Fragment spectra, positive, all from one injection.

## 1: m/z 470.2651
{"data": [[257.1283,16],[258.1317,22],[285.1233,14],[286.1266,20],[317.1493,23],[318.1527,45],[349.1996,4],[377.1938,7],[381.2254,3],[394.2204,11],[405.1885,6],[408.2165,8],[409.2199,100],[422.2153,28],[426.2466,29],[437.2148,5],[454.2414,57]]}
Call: Composition C26H36N3O5+; not identified further. A better scan would help confirm this. Much of the strong signal is not assigned to this ion. tR 6.8 min.

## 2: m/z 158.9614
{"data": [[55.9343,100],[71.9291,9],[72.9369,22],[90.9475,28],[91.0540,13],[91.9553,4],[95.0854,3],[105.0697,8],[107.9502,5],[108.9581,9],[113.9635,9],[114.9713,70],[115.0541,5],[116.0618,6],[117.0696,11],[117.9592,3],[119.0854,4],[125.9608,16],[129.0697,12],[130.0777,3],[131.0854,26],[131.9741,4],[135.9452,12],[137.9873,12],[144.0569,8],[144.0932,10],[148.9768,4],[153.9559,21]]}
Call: Reads as inorganic or metal-containing ion. (p = 0.80). tR 6.5 min.

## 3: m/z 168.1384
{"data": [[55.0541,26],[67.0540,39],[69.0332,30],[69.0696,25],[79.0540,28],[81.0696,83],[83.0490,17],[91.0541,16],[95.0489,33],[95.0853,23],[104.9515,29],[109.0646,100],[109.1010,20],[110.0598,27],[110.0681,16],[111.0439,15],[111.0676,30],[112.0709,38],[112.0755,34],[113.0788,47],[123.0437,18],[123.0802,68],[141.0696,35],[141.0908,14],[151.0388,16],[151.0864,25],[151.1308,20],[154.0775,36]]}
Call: C10H18NO+; most likely C10H17NO as [M+H]+. No structure assigned. (p = 0.76). tR 6.7 min.
Peak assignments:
- 123.0802 C8H11O+ (loss of C2H7N)
- 112.0755 C6H10NO+ (loss of C4H8)
- 110.0598 C6H8NO+ (loss of C4H10)
- 109.1010 C8H13+ (loss of C2H5NO)
- 109.0646 C7H9O+ (loss of C3H9N)
- 95.0853 C7H11+ (loss of C3H7NO)
- 95.0489 C6H7O+ (loss of C4H11N)
- 91.0541 C7H7+ (loss of C3H11NO)
- 83.0490 C5H7O+ (loss of C5H11N)
- 81.0696 C6H9+ (loss of C4H9NO)
- 79.0540 C6H7+ (loss of C4H11NO)
- 69.0696 C5H9+ (loss of C5H9NO)
- 69.0332 C4H5O+ (loss of C6H13N)
- 67.0540 C5H7+
- 55.0541 C4H7+

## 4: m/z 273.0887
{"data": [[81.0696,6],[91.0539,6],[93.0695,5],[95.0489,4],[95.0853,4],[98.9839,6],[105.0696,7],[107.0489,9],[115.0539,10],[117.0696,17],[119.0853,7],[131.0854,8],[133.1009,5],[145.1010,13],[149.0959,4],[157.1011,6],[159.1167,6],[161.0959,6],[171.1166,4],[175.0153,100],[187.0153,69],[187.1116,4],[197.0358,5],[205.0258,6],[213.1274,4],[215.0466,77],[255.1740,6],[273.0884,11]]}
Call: Tentative composition C12H18O5P+. (p = 0.78). tR 7.1 min.
Peak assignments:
- 273.0884 C12H18O5P+ (precursor)
- 215.0466 C9H12O4P+ (loss of C3H6O)
- 205.0258 C7H10O5P+ (loss of C5H8)
- 197.0358 C9H10O3P+ (loss of C3H8O2)
- 187.0153 C7H8O4P+ (loss of C5H10O)
- 175.0153 C6H8O4P+ (loss of C6H10O)
- 161.0959 C11H13O+
- 149.0959 C10H13O+
- 145.1010 C11H13+
- 133.1009 C10H13+
- 131.0854 C10H11+
- 119.0853 C9H11+
- 117.0696 C9H9+
- 115.0539 C9H7+
- 107.0489 C7H7O+
- 105.0696 C8H9+
- 98.9839 H4O4P+
- 95.0853 C7H11+
- 95.0489 C6H7O+
- 93.0695 C7H9+
- 91.0539 C7H7+
- 81.0696 C6H9+

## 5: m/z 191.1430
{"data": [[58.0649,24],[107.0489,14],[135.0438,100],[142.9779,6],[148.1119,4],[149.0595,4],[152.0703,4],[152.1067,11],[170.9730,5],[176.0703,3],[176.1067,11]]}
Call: Composition C13H19O+; not identified further. A better scan would help confirm this. Much of the strong signal is not assigned to this ion. tR 6.8 min.

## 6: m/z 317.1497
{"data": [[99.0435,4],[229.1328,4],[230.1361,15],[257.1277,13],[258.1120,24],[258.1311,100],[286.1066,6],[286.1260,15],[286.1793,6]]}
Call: Tentative composition C17H21N2O4+. Much of the strong signal is not assigned to this ion. tR 6.8 min.

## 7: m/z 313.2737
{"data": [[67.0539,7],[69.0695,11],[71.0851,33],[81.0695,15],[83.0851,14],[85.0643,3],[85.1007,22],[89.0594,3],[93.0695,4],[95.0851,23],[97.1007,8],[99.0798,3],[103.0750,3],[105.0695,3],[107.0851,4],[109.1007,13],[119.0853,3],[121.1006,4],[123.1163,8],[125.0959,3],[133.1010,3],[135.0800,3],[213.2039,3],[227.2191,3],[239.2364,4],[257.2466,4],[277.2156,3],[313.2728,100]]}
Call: Tentatively the lipid MG 16:0 (C19H38O4, [M+H-H2O]+). (p = 0.52). tR 7.1 min.
Peak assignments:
- 313.2728 C19H37O3+ (precursor)
- 257.2466 C16H33O2+ (loss of C3H4O)
- 239.2364 C16H31O+ (loss of C3H6O2)
- 135.0800 C9H11O+
- 133.1010 C10H13+
- 125.0959 C8H13O+
- 123.1163 C9H15+
- 121.1006 C9H13+
- 119.0853 C9H11+
- 109.1007 C8H13+
- 107.0851 C8H11+
- 105.0695 C8H9+
- 103.0750 C5H11O2+
- 99.0798 C6H11O+
- 97.1007 C7H13+
- 95.0851 C7H11+
- 93.0695 C7H9+
- 85.1007 C6H13+
- 85.0643 C5H9O+
- 83.0851 C6H11+
- 81.0695 C6H9+
- 71.0851 C5H11+
- 69.0695 C5H9+
- 67.0539 C5H7+

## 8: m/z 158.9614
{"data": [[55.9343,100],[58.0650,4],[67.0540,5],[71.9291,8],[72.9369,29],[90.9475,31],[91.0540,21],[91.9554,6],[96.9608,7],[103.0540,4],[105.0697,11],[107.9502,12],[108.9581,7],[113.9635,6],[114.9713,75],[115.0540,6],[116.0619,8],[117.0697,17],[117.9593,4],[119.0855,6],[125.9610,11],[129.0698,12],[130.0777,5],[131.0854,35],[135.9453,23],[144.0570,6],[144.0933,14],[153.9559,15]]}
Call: Reads as inorganic or metal-containing ion. (p = 0.80). tR 6.6 min.

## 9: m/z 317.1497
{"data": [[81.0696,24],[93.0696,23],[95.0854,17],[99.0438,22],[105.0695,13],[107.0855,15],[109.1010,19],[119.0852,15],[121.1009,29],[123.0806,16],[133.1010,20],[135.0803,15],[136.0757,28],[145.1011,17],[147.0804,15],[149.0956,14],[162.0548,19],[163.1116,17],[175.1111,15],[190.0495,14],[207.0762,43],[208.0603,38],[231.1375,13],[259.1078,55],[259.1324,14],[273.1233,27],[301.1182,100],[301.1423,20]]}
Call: C17H21N2O4+; most likely C17H20N2O4 as [M+H]+. No structure assigned. A better scan would help confirm this. (p = 0.79). tR 6.7 min.
Peak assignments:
- 301.1182 C16H17N2O4+ (loss of CH4)
- 273.1233 C15H17N2O3+ (loss of C2H4O)
- 259.1324 C16H19O3+ (loss of CH2N2O)
- 259.1078 C14H15N2O3+ (loss of C3H6O)
- 231.1375 C15H19O2+ (loss of C2H2N2O2)
- 208.0603 C10H10NO4+
- 207.0762 C10H11N2O3+
- 190.0495 C10H8NO3+
- 175.1111 C12H15O+
- 163.1116 C11H15O+
- 162.0548 C9H8NO2+
- 149.0956 C10H13O+
- 147.0804 C10H11O+
- 145.1011 C11H13+
- 136.0757 C8H10NO+
- 135.0803 C9H11O+
- 133.1010 C10H13+
- 123.0806 C8H11O+
- 121.1009 C9H13+
- 119.0852 C9H11+
- 109.1010 C8H13+
- 107.0855 C8H11+
- 105.0695 C8H9+
- 99.0438 C5H7O2+
- 95.0854 C7H11+
- 93.0696 C7H9+
- 81.0696 C6H9+

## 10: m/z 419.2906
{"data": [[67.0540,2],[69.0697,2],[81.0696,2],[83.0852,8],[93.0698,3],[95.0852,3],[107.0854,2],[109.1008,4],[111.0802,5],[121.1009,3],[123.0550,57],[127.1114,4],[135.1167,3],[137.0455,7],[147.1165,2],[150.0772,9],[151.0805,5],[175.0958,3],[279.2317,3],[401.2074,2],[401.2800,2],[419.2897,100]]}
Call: Tentative composition C24H39N2O4+. (p = 0.65). tR 6.7 min.
Peak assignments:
- 419.2897 C24H39N2O4+ (precursor)
- 279.2317 C18H31O2+
- 175.0958 C8H15O4+
- 135.1167 C10H15+
- 127.1114 C8H15O+
- 123.0550 C6H7N2O+
- 121.1009 C9H13+
- 111.0802 C7H11O+
- 109.1008 C8H13+
- 95.0852 C7H11+
- 93.0698 C7H9+
- 83.0852 C6H11+

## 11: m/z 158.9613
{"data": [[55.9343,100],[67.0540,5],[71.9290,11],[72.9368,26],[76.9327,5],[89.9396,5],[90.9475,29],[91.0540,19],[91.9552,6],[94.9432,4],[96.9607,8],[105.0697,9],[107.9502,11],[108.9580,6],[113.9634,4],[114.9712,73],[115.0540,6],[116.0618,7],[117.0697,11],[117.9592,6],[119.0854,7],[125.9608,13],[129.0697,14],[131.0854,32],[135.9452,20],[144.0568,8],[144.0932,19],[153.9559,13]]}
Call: Reads as inorganic or metal-containing ion. (p = 0.80). tR 6.8 min.

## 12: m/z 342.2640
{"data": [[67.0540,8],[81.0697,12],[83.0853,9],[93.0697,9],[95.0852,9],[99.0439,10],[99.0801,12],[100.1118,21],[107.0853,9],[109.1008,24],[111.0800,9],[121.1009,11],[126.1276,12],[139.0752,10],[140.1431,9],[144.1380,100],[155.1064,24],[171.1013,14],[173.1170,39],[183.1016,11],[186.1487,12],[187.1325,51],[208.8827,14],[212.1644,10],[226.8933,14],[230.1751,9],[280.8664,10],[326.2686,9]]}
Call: Tentative composition C19H36NO4+. (p = 0.87). tR 6.7 min.
Peak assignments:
- 230.1751 C12H24NO3+
- 212.1644 C12H22NO2+
- 187.1325 C10H19O3+
- 186.1487 C10H20NO2+
- 183.1016 C10H15O3+
- 173.1170 C9H17O3+
- 171.1013 C9H15O3+
- 155.1064 C9H15O2+
- 144.1380 C8H18NO+
- 140.1431 C9H18N+
- 139.0752 C8H11O2+
- 126.1276 C8H16N+
- 121.1009 C9H13+
- 111.0800 C7H11O+
- 109.1008 C8H13+
- 107.0853 C8H11+
- 100.1118 C6H14N+
- 99.0801 C6H11O+
- 99.0439 C5H7O2+
- 95.0852 C7H11+
- 93.0697 C7H9+
- 83.0853 C6H11+
- 81.0697 C6H9+
- 67.0540 C5H7+

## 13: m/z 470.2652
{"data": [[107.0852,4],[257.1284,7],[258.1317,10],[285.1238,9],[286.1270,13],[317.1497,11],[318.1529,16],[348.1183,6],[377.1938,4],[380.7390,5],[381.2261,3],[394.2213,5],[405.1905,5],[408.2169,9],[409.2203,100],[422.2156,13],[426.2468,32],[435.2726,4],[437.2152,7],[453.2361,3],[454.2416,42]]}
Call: Composition C26H36N3O5+; not identified further. A better scan would help confirm this. Much of the strong signal is not assigned to this ion. tR 7.0 min.

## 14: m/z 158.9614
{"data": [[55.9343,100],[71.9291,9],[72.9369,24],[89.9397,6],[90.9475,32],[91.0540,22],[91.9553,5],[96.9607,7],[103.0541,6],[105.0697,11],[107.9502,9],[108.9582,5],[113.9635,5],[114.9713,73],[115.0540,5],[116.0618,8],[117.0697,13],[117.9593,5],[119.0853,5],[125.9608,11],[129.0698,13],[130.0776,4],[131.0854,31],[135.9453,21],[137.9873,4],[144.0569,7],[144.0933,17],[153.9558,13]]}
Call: Reads as inorganic or metal-containing ion. (p = 0.80). tR 6.7 min.

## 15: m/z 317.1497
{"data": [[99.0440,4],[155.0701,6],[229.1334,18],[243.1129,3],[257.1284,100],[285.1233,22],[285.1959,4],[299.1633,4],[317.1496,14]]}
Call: C17H21N2O4+; most likely C17H20N2O4 as [M+H]+. No structure assigned. (p = 0.80). tR 6.5 min.
Peak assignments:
- 317.1496 C17H21N2O4+ (precursor)
- 285.1233 C16H17N2O3+ (loss of CH4O)
- 257.1284 C15H17N2O2+ (loss of C2H4O2)
- 229.1334 C14H17N2O+ (loss of C3H4O3)
- 155.0701 C8H11O3+

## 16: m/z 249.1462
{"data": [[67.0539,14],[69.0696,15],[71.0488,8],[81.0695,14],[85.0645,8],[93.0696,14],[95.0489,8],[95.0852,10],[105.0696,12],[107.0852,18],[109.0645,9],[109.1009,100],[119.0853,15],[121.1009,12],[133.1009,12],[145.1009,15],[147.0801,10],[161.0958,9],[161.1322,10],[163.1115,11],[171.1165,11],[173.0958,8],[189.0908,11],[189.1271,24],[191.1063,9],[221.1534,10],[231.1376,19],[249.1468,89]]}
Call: C13H22NaO3+; most likely C13H22O3 as [M+Na]+. No structure assigned. Another ion of the same compound would help confirm this. (p = 0.86). tR 6.7 min.
Peak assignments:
- 249.1468 C13H22NaO3+ (precursor)
- 189.1271 C13H17O+ (loss of H5NaO2)
- 171.1165 C13H15+ (loss of H7NaO3)
- 163.1115 C11H15O+ (loss of C2H7NaO2)
- 161.1322 C12H17+ (loss of CH5NaO3)
- 161.0958 C11H13O+ (loss of C2H9NaO2)
- 147.0801 C10H11O+
- 145.1009 C11H13+
- 133.1009 C10H13+
- 121.1009 C9H13+
- 119.0853 C9H11+
- 109.1009 C8H13+
- 109.0645 C7H9O+
- 107.0852 C8H11+
- 105.0696 C8H9+
- 95.0852 C7H11+
- 95.0489 C6H7O+
- 93.0696 C7H9+
- 85.0645 C5H9O+
- 81.0695 C6H9+
- 71.0488 C4H7O+
- 69.0696 C5H9+
- 67.0539 C5H7+

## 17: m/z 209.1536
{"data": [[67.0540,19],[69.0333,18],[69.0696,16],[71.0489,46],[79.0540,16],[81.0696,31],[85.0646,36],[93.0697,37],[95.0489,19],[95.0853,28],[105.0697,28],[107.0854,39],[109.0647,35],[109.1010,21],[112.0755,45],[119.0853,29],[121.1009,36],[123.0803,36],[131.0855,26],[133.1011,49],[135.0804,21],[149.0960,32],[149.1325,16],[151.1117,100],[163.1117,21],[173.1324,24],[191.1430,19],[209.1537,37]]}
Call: C13H21O2+; most likely C13H20O2 as [M+H]+. No structure assigned. (p = 0.76). tR 6.4 min.
Peak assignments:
- 209.1537 C13H21O2+ (precursor)
- 191.1430 C13H19O+ (loss of H2O)
- 173.1324 C13H17+ (loss of 2 H2O)
- 163.1117 C11H15O+ (loss of C2H6O)
- 151.1117 C10H15O+ (loss of C3H6O)
- 149.1325 C11H17+ (loss of C2H4O2)
- 149.0960 C10H13O+ (loss of C3H8O)
- 135.0804 C9H11O+ (loss of C4H10O)
- 133.1011 C10H13+ (loss of C3H8O2)
- 131.0855 C10H11+ (loss of C3H10O2)
- 123.0803 C8H11O+ (loss of C5H10O)
- 121.1009 C9H13+ (loss of C4H8O2)
- 119.0853 C9H11+ (loss of C4H10O2)
- 109.1010 C8H13+
- 109.0647 C7H9O+
- 107.0854 C8H11+
- 105.0697 C8H9+
- 95.0853 C7H11+
- 95.0489 C6H7O+
- 93.0697 C7H9+
- 85.0646 C5H9O+
- 81.0696 C6H9+
- 79.0540 C6H7+
- 71.0489 C4H7O+
- 69.0696 C5H9+
- 69.0333 C4H5O+
- 67.0540 C5H7+
Ranked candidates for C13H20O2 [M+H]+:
- CC(=O)C=CC12OC1(C)CCCC2(C)C, p=0.11
- 3,5,5-trimethyl-4-(3-oxobutyl)cyclohex-2-en-1-one, CC(=O)CCC1C(C)=CC(=O)CC1(C)C, p=0.09
- other, p=0.80

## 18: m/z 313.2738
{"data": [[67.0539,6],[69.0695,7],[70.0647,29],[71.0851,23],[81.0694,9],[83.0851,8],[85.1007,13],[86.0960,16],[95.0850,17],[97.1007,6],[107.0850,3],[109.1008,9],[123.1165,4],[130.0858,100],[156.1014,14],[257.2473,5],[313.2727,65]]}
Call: Low-mass fragments fit 109.1008 C8H13+, 97.1007 C7H13+, 95.0850 C7H11+, 86.0960 C5H12N+, 85.1007 C6H13+, 83.0851 C6H11+, 81.0694 C6H9+, 71.0851 C5H11+, 70.0647 C4H8N+, 69.0695 C5H9+, 67.0539 C5H7+. Possible markers: 86.0960 (leucine or isoleucine immonium), 70.0647 (proline immonium). tR 6.8 min.

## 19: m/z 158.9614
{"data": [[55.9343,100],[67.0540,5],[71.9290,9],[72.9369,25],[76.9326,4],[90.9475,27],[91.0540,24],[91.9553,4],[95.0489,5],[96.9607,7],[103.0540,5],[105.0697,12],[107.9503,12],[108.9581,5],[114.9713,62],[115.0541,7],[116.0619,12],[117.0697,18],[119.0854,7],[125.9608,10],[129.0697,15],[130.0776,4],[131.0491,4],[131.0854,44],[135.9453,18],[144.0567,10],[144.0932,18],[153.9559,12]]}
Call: Reads as inorganic or metal-containing ion. (p = 0.80). tR 7.1 min.

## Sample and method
MS platform: Orbitrap Fusion Lumos
Method: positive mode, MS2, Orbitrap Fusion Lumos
Material: algal extract
Data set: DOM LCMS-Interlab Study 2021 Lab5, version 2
